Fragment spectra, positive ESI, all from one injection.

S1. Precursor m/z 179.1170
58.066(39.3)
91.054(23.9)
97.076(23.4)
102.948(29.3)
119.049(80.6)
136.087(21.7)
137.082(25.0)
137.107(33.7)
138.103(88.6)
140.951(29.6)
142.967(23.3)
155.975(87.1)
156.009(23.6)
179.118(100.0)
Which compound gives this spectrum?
Neutral losses: C2H2O to 137.107. By mass alone: 138.103 C7H12N3+, 137.107 C8H13N2+, 137.082 C6H9N4+, 136.087 C7H10N3+, 97.076 C5H9N2+, 91.054 C7H7+, 58.066 C3H8N+. Often a marker: 91.054 (benzyl or tropylium); isomers are possible. No confident formula. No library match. Observed at 705 s.

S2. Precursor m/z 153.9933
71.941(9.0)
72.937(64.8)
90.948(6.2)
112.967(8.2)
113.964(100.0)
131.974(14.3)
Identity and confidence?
Likely inorganic or metal-containing ion. Observed at 709 s.

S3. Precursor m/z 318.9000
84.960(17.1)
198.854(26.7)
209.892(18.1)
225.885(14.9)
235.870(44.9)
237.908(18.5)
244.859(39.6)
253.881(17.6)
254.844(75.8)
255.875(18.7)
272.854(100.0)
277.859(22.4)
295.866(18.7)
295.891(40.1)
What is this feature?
Likely inorganic or metal-containing ion. Observed at 735 s.

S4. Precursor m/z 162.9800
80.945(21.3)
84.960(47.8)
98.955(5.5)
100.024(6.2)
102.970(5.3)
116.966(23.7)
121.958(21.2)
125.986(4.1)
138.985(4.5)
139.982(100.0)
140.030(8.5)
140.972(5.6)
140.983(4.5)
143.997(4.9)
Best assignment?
Likely inorganic or metal-containing ion. Observed at 742 s.

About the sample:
Species: Mus musculus
MS platform: Q Exactive
Study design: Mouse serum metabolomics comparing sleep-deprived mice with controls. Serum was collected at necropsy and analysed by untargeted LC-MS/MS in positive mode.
Material: serum
Health: healthy
Method: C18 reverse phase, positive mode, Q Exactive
Strain: C57BL/6N
Extract: methanol-water (4:1)
Treatment: control (no sleep deprivation)
Title: ONR Primary - plasma
